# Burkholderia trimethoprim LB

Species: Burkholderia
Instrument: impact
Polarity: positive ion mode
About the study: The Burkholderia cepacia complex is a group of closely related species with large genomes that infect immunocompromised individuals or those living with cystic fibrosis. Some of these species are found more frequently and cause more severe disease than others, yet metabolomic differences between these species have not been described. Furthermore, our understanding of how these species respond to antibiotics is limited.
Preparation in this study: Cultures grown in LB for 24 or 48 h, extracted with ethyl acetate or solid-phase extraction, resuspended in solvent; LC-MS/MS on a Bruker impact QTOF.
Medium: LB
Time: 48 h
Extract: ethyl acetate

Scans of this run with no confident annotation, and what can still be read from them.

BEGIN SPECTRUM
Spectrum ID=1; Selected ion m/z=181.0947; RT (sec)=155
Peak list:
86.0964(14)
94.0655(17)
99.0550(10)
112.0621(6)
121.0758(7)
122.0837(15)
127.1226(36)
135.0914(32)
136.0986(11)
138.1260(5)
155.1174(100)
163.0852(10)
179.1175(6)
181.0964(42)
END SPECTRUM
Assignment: Ion formula probably C9H13N2O2+.

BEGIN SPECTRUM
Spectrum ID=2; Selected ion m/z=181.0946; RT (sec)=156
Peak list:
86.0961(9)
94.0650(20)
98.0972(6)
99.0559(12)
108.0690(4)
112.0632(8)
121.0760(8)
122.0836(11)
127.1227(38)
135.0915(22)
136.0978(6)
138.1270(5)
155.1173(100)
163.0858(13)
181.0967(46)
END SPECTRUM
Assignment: Ion formula probably C9H13N2O2+. Some main peaks are unassigned, so the spectrum may be mixed.

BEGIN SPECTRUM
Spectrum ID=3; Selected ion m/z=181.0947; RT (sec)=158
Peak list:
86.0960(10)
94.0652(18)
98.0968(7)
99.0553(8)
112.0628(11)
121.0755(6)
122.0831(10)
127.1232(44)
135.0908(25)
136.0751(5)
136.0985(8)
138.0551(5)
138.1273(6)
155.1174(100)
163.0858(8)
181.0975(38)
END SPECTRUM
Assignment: Ion formula probably C9H13N2O2+. Some main peaks are unassigned, so the spectrum may be mixed.

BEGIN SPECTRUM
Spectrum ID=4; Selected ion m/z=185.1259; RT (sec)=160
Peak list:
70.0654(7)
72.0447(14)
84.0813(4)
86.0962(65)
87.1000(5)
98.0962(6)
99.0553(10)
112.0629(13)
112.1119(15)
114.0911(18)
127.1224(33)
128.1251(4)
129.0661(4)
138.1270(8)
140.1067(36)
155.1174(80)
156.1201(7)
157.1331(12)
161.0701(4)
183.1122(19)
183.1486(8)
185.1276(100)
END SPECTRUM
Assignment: Low-mass fragments fit 127.1224 C7H15N2+, 86.0962 C5H12N+. Often a marker: 86.0962 (leucine or isoleucine immonium); isomers are possible.

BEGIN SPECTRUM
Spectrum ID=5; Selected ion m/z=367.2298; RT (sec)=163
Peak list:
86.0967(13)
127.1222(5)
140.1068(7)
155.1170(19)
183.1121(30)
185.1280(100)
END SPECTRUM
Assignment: Low-mass fragments fit 127.1222 C7H15N2+, 86.0967 C5H12N+.

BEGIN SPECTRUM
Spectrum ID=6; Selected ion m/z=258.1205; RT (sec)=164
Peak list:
83.0605(7) "C4H7N2+"
84.0442(3) "C4H6NO+"
91.0542(7) "C7H7+"
103.0539(5) "C8H7+"
107.0485(3) "C7H7O+"
112.0501(5) "C4H6N3O+"
119.0713(3)
120.0805(52) "C8H10N+"
121.0838(5)
130.0647(11) "C9H8N+"
136.0751(3) "C8H10NO+"
167.0676(3)
171.0912(4) "C11H11N2+"
186.0902(12) "C12H12NO+"
213.1033(4) "C13H13N2O+"
230.1278(14) "C13H16N3O+"
258.1232(100) "precursor"
END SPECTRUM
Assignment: Likely formula C14H15N3O2 ([M+H]+, ion C14H16N3O2+).

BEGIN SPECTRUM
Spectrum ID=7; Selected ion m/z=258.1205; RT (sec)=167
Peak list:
83.0604(5) "C4H7N2+"
84.0448(4) "C4H6NO+"
91.0547(7) "C7H7+"
103.0540(5) "C8H7+"
111.0543(7) "C5H7N2O+"
112.0513(5) "C4H6N3O+"
119.0737(3)
120.0804(54) "C8H10N+"
121.0831(4)
130.0648(11) "C9H8N+"
136.0748(4) "C8H10NO+"
147.0904(2) "C9H11N2+"
167.0668(4)
186.0911(11) "C12H12NO+"
213.1025(4) "C13H13N2O+"
230.1284(15) "C13H16N3O+"
258.1230(100) "precursor"
END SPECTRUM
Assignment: Likely formula C14H15N3O2 ([M+H]+, ion C14H16N3O2+).

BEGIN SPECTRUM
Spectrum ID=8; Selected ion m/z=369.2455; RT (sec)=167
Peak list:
86.0964(13) "C5H12N+"
112.1118(4)
114.0912(4)
140.1066(8) "C8H14NO+"
155.1168(7) "C8H15N2O+"
157.1329(4) "C8H17N2O+"
183.1126(10) "C9H15N2O2+"
185.1281(100) "C9H17N2O2+"
186.1315(10)
END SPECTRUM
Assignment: Composition C18H33N4O4+; not identified further. A better scan would help confirm this.

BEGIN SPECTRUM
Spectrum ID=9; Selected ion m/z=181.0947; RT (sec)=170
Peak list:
70.0650(6) "C4H8N+"
77.0385(7) "C6H5+"
86.0964(10)
94.0648(52) "C6H8N+"
99.0551(14) "C4H7N2O+"
107.0600(8) "C6H7N2+"
108.0690(6)
109.0751(6) "C6H9N2+"
112.0625(8)
120.0436(4) "C7H6NO+"
121.0749(9) "C7H9N2+"
122.0839(23)
127.1227(37)
135.0911(50) "C8H11N2+"
136.0752(6) "C8H10NO+"
136.0982(16)
138.0541(7) "C7H8NO2+"
138.1271(11)
155.1171(100)
163.0854(26) "C9H11N2O+"
181.0962(73) "precursor"
END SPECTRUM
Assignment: Ion formula probably C9H13N2O2+. Class: Diazines.

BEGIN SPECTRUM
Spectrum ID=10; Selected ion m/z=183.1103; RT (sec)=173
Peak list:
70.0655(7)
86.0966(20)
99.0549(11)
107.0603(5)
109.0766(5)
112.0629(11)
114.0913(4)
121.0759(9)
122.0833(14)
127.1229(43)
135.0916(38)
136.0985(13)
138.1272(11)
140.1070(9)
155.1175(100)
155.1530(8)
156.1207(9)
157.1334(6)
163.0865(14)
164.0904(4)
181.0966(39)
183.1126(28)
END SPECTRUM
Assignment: Low-mass fragments fit 127.1229 C7H15N2+, 109.0766 C6H9N2+, 86.0966 C5H12N+, 70.0655 C4H8N+. Often a marker: 86.0966 (leucine or isoleucine immonium); isomers are possible.

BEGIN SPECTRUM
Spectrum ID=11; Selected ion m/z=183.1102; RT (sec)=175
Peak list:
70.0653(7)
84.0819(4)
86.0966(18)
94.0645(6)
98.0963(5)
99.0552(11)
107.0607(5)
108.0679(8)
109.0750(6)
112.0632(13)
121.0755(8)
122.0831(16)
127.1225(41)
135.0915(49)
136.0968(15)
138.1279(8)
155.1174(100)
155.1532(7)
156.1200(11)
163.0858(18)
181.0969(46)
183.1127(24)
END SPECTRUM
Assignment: Low-mass fragments fit 127.1225 C7H15N2+, 98.0963 C6H12N+, 86.0966 C5H12N+, 70.0653 C4H8N+. Often a marker: 86.0966 (leucine or isoleucine immonium); isomers are possible.

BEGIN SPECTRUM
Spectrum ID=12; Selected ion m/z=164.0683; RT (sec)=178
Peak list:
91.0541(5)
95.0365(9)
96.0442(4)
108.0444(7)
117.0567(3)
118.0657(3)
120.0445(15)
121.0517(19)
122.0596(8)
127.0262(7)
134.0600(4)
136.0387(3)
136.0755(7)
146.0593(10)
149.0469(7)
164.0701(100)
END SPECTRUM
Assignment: Unassigned.

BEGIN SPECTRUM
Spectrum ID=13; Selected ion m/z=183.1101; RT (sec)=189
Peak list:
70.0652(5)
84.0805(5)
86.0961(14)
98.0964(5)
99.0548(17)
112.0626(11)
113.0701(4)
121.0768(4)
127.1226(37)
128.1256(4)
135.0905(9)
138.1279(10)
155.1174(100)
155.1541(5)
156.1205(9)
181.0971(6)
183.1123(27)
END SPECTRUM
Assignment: Low-mass fragments fit 127.1226 C7H15N2+, 98.0964 C6H12N+, 86.0961 C5H12N+, 70.0652 C4H8N+.

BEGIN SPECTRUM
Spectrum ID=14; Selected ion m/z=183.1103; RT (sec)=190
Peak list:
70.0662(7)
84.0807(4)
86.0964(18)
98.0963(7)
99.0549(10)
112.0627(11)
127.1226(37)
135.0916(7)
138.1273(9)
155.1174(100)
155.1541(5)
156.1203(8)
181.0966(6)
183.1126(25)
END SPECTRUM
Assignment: Low-mass fragments fit 127.1226 C7H15N2+, 98.0963 C6H12N+, 86.0964 C5H12N+, 70.0662 C4H8N+. Often a marker: 86.0964 (leucine or isoleucine immonium); isomers are possible.

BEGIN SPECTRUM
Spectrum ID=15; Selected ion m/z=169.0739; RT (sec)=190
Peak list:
115.0534(14) "C9H7+"
167.1170(9)
169.0753(100) "precursor"
END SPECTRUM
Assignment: Tentatively Norharman, c1ccc2c(c1)[nH]c1cnccc12 or a related isomer (C11H8N2, [M+H]+).
Chance of each structure for C11H8N2 [M+H]+: 0.39 Norharman, c1ccc2c(c1)[nH]c1cnccc12; 0.05 5-Carboline, c1ccc2c(c1)[nH]c1ccncc12; 0.04 Carboline, c1ccc2c(c1)[nH]c1ncccc12; 0.52 not listed
